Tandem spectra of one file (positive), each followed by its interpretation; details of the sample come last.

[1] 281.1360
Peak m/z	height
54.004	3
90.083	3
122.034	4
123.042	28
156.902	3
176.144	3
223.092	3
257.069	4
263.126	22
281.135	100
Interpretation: Ion formula probably C13H22NaO5+. Confidence 0.71. Elutes at 2.9 min.
Annotated peaks: 123.042 C5H8NaO2+ | 263.126 C13H20NaO4+ (loss of H2O) | 281.135 C13H22NaO5+ precursor

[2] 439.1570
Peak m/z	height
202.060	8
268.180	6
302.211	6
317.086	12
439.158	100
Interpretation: Ion formula probably C19H28NaO10+. Elutes at 2.2 min.

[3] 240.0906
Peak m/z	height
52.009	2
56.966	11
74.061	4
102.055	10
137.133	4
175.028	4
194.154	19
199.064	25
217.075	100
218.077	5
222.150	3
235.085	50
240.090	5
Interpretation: Reads as metal adduct ion. Confidence 0.56. Elutes at 2.7 min.

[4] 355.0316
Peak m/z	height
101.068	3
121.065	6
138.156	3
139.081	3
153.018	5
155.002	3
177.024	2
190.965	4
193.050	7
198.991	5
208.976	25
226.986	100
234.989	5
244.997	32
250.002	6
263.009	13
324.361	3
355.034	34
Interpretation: Reads as metal adduct ion. Confidence 0.71. Elutes at 2.1 min.

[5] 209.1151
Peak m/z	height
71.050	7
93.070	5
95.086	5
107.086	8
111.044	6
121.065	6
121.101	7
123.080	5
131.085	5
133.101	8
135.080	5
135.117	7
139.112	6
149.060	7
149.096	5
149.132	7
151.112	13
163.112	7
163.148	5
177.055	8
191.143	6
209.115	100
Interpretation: Ion formula probably C10H18NaO3+. The call may need more than this one scan. Confidence 0.73. Elutes at 2.7 min.
Annotated peaks: 71.050 C4H7O+ | 93.070 C7H9+ | 95.086 C7H11+ | 107.086 C8H11+ | 111.044 C6H7O2+ (loss of C4H11NaO) | 121.065 C8H9O+ (loss of C2H9NaO2) | 121.101 C9H13+ (loss of CH5NaO3) | 123.080 C8H11O+ (loss of C2H7NaO2) | 131.085 C10H11+ (loss of H7NaO3) | 133.101 C10H13+ (loss of H5NaO3) | 135.080 C9H11O+ (loss of CH7NaO2) | 135.117 C10H15+ (loss of H3NaO3) | 139.112 C9H15O+ (loss of CH3NaO2) | 149.096 C10H13O+ (loss of H5NaO2) | 151.112 C10H15O+ (loss of H3NaO2) | 209.115 C10H18NaO3+ precursor

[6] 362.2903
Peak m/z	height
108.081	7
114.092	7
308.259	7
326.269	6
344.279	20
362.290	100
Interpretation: C19H40NO5+; most likely C19H39NO5 as [M+H]+. No structure assigned. Confidence 0.96. Elutes at 2.2 min.
Annotated peaks: 108.081 C7H10N+ | 114.092 C6H12NO+ | 308.259 C19H34NO2+ (loss of 3 H2O) | 326.269 C19H36NO3+ (loss of 2 H2O) | 362.290 C19H40NO5+ precursor

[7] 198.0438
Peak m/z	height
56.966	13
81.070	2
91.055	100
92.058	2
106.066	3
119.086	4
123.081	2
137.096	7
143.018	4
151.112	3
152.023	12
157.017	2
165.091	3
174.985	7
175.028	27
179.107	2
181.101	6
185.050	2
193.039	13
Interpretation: By mass alone: 91.055 C7H7+. Commonly read as 91.055 (benzyl or tropylium), though other structures fit. No confident formula. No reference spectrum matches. Elutes at 2.8 min.

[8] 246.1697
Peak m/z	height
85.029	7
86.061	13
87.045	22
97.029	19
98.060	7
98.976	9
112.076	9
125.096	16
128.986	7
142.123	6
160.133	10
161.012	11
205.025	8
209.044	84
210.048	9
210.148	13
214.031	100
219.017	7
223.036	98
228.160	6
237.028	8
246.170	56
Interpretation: Ion formula probably C12H24NO4+. Some main peaks are unassigned, so the spectrum may be mixed. Elutes at 2.3 min.

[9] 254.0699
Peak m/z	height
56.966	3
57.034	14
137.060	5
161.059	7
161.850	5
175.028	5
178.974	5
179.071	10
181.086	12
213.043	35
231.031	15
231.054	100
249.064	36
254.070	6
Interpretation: Reads as metal adduct ion. Confidence 0.73. Elutes at 2.7 min.

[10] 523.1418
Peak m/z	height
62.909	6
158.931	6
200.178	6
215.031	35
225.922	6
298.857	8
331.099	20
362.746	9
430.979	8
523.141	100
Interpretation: Tentatively COc1cc2ccc(=O)oc2cc1OC1OC(COC2OC(C)C(O)C(O)C2O)C(O)C(O)C1O or a related isomer (C22H28O13, [M+Na]+). Elutes at 2.3 min.

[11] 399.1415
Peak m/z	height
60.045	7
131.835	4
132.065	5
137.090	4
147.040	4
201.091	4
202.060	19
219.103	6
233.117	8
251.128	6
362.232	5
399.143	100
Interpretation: Ion formula probably C20H24NaO7+. Confidence 0.65. Elutes at 3.0 min.
Annotated peaks: 201.091 C13H13O2+ | 202.060 C10H11NaO3+• | 219.103 C13H15O3+ | 233.117 C14H17O3+ | 251.128 C14H19O4+ | 399.143 C20H24NaO7+ precursor
Structure candidates for C20H24O7 [M+Na]+, most likely first: COc1cc(C(O)C(CO)Oc2ccc(C=CCO)cc2OC)ccc1O, p=17% | none of these, p=83%

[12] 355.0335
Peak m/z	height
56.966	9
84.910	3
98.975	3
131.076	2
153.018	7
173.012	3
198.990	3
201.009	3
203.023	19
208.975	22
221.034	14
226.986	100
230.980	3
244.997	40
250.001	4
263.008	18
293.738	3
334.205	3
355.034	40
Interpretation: Reads as metal adduct ion. Confidence 0.71. Elutes at 2.6 min.

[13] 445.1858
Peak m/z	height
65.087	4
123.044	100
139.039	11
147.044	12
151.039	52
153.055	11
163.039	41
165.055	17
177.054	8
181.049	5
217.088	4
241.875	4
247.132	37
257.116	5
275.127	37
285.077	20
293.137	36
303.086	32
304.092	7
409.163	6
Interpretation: C24H29O8+; most likely C24H28O8 as [M+H]+. No structure assigned. Likely class: Flavonoids. Confidence 0.72. Elutes at 3.1 min.
Annotated peaks: 123.044 C7H7O2+ | 139.039 C7H7O3+ | 147.044 C9H7O2+ | 151.039 C8H7O3+ | 153.055 C8H9O3+ | 163.039 C9H7O3+ | 165.055 C9H9O3+ | 177.054 C10H9O3+ | 181.049 C9H9O4+ | 247.132 C15H19O3+ | 285.077 C16H13O5+

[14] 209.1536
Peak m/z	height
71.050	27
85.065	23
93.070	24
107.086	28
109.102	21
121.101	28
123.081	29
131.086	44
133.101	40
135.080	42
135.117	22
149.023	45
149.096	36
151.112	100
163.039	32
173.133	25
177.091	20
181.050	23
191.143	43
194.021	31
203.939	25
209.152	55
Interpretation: C13H21O2+; most likely C13H20O2 as [M+H]+. No structure assigned. Confidence 0.89. Elutes at 2.6 min.
Annotated peaks: 71.050 C4H7O+ | 85.065 C5H9O+ | 93.070 C7H9+ | 107.086 C8H11+ | 109.102 C8H13+ | 121.101 C9H13+ (loss of C4H8O2) | 123.081 C8H11O+ (loss of C5H10O) | 131.086 C10H11+ (loss of C3H10O2) | 133.101 C10H13+ (loss of C3H8O2) | 135.080 C9H11O+ (loss of C4H10O) | 135.117 C10H15+ (loss of C3H6O2) | 149.096 C10H13O+ (loss of C3H8O) | 151.112 C10H15O+ (loss of C3H6O) | 173.133 C13H17+ (loss of 2 H2O) | 191.143 C13H19O+ (loss of H2O) | 209.152 C13H21O2+ precursor

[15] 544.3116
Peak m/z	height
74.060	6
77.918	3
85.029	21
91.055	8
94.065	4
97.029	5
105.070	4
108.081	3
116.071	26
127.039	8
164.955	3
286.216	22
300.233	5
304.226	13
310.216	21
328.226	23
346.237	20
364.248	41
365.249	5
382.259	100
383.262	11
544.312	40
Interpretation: C27H46NO10+; most likely C27H45NO10 as [M+H]+. No structure assigned. Confidence 0.75. Elutes at 2.8 min.
Annotated peaks: 74.060 C3H8NO+ | 85.029 C4H5O2+ | 91.055 C7H7+ | 97.029 C5H5O2+ | 116.071 C5H10NO2+ | 127.039 C6H7O3+ | 286.216 C19H28NO+ | 300.233 C20H30NO+ | 364.248 C21H34NO4+ | 382.259 C21H36NO5+ | 544.312 C27H46NO10+ precursor

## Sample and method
Acquired on: Q Exactive
Run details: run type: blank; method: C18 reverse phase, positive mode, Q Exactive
Dataset: ONR Primary - Stool and Plasma
